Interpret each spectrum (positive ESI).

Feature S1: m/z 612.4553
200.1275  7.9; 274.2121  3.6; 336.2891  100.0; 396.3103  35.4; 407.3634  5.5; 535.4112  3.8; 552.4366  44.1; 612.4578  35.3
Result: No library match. Tentative formulas, best first: C33H62N3O7+ 0.20. Neutral losses: C2H4O2 to 552.4366. Observed at 5.2 min.

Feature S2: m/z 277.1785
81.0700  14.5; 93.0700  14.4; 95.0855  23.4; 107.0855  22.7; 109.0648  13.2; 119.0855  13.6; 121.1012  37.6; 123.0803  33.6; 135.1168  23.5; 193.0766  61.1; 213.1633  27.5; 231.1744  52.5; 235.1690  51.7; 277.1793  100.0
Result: Ion formula C17H25O3+; adduct and structure open. Estimated probability 0.98. Observed at 5.3 min.
Structure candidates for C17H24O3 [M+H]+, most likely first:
13-Keto-8(14)-Podocarpen-18-oic acid, CC1(C(=O)O)CCCC2(C)C3CCC(=O)C=C3CCC12 0.08
CC(=O)OC1CC2C(C)(C)CCCC2(C)c2occc21 0.04
something else 0.88
Annotated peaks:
81.0700: C6H9+
93.0700: C7H9+
95.0855: C7H11+
107.0855: C8H11+
109.0648: C7H9O+
119.0855: C9H11+
121.1012: C9H13+
123.0803: C8H11O+
135.1168: C10H15+
213.1633: C16H21+ (loss of CH2O2 + H2O)
231.1744: C16H23O+ (loss of CH2O2)
235.1690: C15H23O2+ (loss of C2H2O)
277.1793: C17H25O3+ precursor

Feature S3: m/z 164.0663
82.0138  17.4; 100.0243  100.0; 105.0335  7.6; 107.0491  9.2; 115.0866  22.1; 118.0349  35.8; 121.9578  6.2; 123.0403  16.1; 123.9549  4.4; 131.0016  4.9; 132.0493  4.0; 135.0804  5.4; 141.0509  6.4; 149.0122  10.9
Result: Reads as magnesium adduct ion (MgC6H10N3O+). Estimated probability 0.56. Observed at 5.4 min.

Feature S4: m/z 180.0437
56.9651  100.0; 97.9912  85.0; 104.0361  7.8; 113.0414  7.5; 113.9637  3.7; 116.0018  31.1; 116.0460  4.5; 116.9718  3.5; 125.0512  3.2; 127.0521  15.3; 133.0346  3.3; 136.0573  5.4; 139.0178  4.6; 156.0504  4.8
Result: Reads as calcium adduct ion (CaC6H10N3O+). Estimated probability 0.94. Observed at 5.3 min.

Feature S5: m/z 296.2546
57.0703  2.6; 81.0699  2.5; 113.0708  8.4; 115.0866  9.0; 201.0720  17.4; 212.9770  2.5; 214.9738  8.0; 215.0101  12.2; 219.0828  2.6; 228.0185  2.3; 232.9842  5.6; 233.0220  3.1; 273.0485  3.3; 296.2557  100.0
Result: Ion formula C16H35NNaO2+; adduct and structure open. Another ion of the same compound would help confirm this. Observed at 5.3 min.

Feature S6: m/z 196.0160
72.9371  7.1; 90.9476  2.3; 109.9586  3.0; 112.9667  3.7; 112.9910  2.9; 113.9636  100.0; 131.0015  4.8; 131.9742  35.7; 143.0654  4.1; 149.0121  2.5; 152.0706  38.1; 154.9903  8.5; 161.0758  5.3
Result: Reads as iron adduct ion (FeC6H10N3O+). Estimated probability 0.86. Observed at 5.1 min.

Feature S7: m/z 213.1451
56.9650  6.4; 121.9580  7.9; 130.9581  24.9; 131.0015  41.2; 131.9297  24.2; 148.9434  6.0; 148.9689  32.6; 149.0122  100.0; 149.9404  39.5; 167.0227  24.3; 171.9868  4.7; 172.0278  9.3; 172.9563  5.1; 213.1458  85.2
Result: Likely inorganic or metal-containing ion. This scan alone may not settle the call. Estimated probability 0.77. Observed at 5.1 min.

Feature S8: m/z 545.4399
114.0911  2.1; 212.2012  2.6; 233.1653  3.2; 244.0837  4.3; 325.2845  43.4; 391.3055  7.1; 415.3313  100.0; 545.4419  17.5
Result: Ion C32H57N4O3+, likely [M+H]+ of C32H56N4O3; structure open. Estimated probability 0.86. Observed at 5.3 min.
Annotated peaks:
325.2845: C19H37N2O2+
391.3055: C22H39N4O2+
415.3313: C26H43N2O2+
545.4419: C32H57N4O3+ precursor

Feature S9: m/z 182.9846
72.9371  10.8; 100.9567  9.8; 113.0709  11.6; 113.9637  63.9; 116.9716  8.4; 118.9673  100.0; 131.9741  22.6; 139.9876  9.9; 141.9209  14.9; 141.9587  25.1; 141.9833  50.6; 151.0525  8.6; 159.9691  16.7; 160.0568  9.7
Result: Likely inorganic or metal-containing ion. Estimated probability 0.80. Observed at 5.2 min.

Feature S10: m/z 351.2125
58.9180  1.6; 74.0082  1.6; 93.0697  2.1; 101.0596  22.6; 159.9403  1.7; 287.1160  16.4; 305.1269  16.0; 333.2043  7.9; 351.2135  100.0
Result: Ion formula probably C18H32NaO5+. Observed at 5.2 min.

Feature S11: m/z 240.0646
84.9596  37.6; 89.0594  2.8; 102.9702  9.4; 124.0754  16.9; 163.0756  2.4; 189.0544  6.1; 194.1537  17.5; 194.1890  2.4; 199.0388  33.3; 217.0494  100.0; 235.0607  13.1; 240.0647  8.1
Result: Reads as calcium adduct ion (CaC8H14N3O3+). Estimated probability 0.84. Observed at 5.2 min.

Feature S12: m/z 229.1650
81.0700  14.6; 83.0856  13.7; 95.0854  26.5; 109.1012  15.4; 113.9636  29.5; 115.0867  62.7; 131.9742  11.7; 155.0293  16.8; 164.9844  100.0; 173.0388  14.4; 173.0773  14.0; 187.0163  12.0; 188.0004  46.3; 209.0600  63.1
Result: Ion formula C10H21N4O2+; adduct and structure open. This scan alone may not settle the call. Some main peaks are unassigned, so the spectrum may be mixed. Observed at 5.3 min.

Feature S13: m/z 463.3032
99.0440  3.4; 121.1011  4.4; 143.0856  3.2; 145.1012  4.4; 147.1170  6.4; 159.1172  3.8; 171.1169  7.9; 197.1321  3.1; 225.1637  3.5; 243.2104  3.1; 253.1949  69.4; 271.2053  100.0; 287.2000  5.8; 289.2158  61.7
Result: Ion C27H43O6+, likely [M+H]+ of C27H42O6; structure open. Estimated probability 0.85. Observed at 5.3 min.
Annotated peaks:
121.1011: C9H13+
145.1012: C11H13+
147.1170: C11H15+
171.1169: C13H15+
253.1949: C19H25+
271.2053: C19H27O+
287.2000: C19H27O2+
289.2158: C19H29O2+

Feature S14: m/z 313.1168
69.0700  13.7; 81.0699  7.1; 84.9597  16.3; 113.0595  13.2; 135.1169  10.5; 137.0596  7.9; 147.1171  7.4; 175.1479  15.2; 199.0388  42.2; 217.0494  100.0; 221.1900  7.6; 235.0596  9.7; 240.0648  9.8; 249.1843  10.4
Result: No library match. Tentative formulas, best first: C17H17N2O4+ 0.54. Top candidate: [M+H]+ of C17H16N2O4. Under C17H17N2O4+: fragments: 240.0648 C14H10NO3+, 217.0494 C12H9O4+, 199.0388 C12H7O3+, 137.0596 C8H9O2+, 113.0595 C6H9O2+, 81.0699 C6H9+, 69.0700 C5H9+. Observed at 5.2 min.

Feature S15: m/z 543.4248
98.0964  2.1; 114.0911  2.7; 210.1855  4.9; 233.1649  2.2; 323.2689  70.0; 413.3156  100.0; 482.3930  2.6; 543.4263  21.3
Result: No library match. Tentative formulas, best first: C32H55N4O3+ 0.36. Observed at 5.2 min.

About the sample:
Organism or sample type: Equus quagga boehmi
Acquired on: Q Exactive
Study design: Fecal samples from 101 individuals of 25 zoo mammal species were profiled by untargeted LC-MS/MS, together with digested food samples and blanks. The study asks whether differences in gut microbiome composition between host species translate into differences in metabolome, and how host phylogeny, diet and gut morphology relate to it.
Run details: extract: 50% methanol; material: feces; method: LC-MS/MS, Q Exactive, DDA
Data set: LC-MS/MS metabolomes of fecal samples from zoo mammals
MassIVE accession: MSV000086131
